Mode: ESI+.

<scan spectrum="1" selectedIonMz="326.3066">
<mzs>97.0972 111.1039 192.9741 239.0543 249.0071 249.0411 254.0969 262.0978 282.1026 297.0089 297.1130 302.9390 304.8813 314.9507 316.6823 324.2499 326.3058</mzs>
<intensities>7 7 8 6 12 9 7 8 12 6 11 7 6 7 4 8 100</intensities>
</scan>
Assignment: Tentative composition C20H40NO2+. Retention time: 5.9 min.

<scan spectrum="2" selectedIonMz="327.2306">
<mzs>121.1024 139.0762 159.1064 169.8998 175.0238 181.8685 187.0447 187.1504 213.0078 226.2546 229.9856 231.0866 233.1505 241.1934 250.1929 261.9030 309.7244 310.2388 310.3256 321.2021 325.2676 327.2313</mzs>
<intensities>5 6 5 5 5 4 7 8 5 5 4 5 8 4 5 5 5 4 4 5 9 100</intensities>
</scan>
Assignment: The ion is C20H32NaO2+. Another ion of the same compound would help confirm this. Retention time: 6.6 min.

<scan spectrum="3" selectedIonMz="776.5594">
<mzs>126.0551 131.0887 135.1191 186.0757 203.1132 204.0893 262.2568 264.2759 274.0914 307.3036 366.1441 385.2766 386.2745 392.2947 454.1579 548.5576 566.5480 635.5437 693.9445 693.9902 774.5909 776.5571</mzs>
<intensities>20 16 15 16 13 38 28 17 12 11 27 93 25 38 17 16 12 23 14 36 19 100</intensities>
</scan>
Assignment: Tentative composition C45H79NO7P+. Retention time: 5.6 min.

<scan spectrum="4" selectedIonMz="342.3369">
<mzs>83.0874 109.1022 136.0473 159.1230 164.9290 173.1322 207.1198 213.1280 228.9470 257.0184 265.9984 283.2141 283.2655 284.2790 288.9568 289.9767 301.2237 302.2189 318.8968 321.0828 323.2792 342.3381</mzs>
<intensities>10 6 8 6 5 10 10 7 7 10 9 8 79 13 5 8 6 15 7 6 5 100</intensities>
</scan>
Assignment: Tentative composition C21H44NO2+. Retention time: 5.2 min.

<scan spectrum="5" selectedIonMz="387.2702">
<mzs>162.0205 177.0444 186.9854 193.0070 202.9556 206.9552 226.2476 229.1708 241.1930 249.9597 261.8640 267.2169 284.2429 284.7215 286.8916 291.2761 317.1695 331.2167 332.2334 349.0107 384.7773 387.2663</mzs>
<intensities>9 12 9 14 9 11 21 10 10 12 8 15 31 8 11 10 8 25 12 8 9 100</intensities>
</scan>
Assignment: No annotation. Retention time: 5.6 min.

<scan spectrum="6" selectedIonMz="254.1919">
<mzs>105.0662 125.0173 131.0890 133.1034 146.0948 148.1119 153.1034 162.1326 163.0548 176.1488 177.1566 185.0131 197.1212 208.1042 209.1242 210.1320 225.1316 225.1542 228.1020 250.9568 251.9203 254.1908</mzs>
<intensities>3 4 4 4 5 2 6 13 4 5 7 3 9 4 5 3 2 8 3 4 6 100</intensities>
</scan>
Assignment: Low-mass fragments fit 148.1119 C10H14N+. Retention time: 6.3 min.

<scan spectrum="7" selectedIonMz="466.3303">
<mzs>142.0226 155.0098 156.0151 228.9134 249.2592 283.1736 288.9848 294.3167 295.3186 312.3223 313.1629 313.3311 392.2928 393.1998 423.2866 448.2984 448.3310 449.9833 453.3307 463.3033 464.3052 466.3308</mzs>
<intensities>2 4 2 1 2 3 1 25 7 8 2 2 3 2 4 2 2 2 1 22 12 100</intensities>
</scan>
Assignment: The ion is C23H49NO6P+. A better scan would help confirm this. Retention time: 5.2 min.

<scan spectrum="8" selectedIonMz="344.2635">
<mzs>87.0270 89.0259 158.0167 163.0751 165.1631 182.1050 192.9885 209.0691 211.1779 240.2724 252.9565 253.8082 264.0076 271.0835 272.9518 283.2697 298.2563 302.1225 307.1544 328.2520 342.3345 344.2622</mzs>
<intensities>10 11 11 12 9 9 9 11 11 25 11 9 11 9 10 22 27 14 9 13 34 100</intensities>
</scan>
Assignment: Neutral losses: CH2O2 to 298.2563. Retention time: 5.4 min.

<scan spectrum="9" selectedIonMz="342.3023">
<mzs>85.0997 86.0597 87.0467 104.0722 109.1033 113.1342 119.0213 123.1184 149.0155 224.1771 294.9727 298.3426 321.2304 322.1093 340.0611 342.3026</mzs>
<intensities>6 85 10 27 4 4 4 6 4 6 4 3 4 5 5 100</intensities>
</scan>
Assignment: Tentatively GABA-C16:0, CCCCCCCCCCCCCCCC(=O)NCCCC(=O)O or a related isomer (C20H39NO3, [M+H]+). A better scan would help confirm this. Retention time: 5.8 min.
Structure candidates for C20H39NO3 [M+H]+, most likely first: GABA-C16:0, CCCCCCCCCCCCCCCC(=O)NCCCC(=O)O 30%; other 70%

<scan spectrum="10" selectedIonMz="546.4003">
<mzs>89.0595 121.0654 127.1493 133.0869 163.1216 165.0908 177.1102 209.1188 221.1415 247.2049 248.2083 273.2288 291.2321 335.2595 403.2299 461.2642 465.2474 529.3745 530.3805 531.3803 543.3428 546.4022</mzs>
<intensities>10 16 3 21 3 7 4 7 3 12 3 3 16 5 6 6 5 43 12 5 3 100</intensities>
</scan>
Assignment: Neutral losses: NH3 to 529.3745. Tentatively CCCCCCCCCc1ccc(OCCOCCOCCOCCOCCOCCOCCO)cc1 or a related isomer (C29H52O8, [M+NH4]+). Retention time: 5.0 min.
Structure candidates for C29H52O8 [M+NH4]+, most likely first: CCCCCCCCCc1ccc(OCCOCCOCCOCCOCCOCCOCCO)cc1 40%; CCCCCCC(C)(C)c1ccc(OCCOCCOCCOCCOCCOCCOCCO)cc1 29%; CCC(C)CCC(CC)c1ccc(OCCOCCOCCOCCOCCOCCOCCO)cc1 3%; other 28%

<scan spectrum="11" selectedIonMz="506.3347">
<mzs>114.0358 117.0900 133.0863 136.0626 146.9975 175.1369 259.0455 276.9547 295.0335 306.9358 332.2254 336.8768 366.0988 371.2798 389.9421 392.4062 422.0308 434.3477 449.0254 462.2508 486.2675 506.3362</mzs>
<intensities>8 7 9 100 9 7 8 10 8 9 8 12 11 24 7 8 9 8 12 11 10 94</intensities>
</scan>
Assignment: Tentative composition C26H44N5O5+. Retention time: 5.8 min.
Structure candidates for C26H43N5O5 [M+H]+, most likely first: CCCCCCCCCCCCCCCC(=O)OCC1OC(n2cnc3c(N)ncnc32)C(O)C1O 39%; other 61%

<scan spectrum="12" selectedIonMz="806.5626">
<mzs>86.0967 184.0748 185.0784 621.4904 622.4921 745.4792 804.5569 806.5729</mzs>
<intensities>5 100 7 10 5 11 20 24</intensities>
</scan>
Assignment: Probably PC 38:7, C46H78NO8P, as [M+H]+. The selected precursor is its M+2 isotope peak. Retention time: 6.8 min.

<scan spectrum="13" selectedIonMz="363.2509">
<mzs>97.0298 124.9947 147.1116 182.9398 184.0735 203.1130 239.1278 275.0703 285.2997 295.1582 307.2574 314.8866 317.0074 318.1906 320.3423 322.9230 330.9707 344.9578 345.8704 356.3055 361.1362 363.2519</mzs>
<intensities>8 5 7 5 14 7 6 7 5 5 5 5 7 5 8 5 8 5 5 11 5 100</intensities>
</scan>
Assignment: Neutral losses: C2H7N to 318.1906. Retention time: 5.6 min.

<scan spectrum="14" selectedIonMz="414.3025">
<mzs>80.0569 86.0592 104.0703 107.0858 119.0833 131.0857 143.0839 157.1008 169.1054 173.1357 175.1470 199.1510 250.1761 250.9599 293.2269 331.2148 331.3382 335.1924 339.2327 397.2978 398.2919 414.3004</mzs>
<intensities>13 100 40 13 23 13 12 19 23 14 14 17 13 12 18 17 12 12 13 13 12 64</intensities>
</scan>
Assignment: Tentative composition C26H40NO3+. Retention time: 5.3 min.

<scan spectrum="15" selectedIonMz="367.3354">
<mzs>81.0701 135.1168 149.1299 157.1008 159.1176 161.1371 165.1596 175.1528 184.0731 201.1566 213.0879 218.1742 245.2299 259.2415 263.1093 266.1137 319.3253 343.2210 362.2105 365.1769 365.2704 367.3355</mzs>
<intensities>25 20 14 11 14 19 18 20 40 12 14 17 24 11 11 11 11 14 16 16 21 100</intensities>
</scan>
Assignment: Low-mass fragments fit 159.1176 C12H15+, 157.1008 C12H13+, 135.1168 C10H15+, 81.0701 C6H9+. Retention time: 6.7 min.

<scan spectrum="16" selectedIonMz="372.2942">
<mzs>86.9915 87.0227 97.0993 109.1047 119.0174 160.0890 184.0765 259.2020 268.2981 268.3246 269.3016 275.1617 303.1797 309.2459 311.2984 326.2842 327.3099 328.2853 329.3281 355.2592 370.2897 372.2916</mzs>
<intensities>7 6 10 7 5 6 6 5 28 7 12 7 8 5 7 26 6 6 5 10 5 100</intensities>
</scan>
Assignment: Tentative composition C21H42NO2S+. A better scan would help confirm this. Retention time: 7.0 min.

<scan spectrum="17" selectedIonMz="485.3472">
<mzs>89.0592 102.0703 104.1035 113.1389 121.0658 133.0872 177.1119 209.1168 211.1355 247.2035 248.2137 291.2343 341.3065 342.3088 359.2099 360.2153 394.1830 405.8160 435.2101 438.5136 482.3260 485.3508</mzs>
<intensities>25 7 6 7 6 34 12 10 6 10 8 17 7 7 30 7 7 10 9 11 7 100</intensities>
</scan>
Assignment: Tentative composition C27H49O7+. A better scan would help confirm this. Retention time: 5.1 min.

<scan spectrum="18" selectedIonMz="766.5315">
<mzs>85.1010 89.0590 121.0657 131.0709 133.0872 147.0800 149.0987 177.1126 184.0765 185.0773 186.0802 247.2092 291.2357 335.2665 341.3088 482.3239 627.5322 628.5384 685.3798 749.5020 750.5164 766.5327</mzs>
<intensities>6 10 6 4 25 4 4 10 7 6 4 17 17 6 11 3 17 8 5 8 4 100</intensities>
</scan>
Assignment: Neutral losses: NH3 to 749.5020. Tentative composition C39H76NO13+. Retention time: 4.9 min.

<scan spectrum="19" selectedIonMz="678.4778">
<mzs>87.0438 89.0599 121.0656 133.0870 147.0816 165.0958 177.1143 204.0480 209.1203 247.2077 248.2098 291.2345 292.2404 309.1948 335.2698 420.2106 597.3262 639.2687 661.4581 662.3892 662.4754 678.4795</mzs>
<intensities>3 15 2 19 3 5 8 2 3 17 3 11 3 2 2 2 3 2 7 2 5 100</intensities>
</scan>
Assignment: Tentative composition C35H68NO11+. A better scan would help confirm this. Retention time: 4.9 min.

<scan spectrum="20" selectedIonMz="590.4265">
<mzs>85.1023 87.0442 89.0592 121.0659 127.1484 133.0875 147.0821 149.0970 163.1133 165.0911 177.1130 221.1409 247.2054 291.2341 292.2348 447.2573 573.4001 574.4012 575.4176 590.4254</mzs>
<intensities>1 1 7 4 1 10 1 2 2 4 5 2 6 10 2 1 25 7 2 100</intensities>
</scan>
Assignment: Neutral losses: NH3 to 573.4001. Tentative composition C31H60NO9+. Retention time: 5.0 min.

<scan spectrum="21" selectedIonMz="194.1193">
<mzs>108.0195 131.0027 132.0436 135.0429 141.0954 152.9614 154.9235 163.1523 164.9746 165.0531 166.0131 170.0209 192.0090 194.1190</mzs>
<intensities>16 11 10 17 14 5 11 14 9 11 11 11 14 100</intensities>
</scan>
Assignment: Tentative composition C11H16NO2+. A better scan would help confirm this. Retention time: 5.2 min.

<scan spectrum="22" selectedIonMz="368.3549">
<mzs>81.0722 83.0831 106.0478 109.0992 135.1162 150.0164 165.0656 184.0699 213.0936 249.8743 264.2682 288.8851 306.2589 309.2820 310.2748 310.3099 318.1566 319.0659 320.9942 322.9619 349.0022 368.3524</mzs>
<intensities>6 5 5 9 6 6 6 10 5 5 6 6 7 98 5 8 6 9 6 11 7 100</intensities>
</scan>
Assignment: Neutral losses: C3H9N to 309.2820. Tentative composition C23H46NO2+. Retention time: 5.4 min.

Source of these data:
Source: Mus musculus
MS platform: Bruker impact HD (Q-TOF)
Preparation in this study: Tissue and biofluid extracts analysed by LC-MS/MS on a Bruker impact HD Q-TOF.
Material: maternal brain
Time: embryonic day 17.5
Treatment: poly(I:C) (maternal immune stimulation)
Project: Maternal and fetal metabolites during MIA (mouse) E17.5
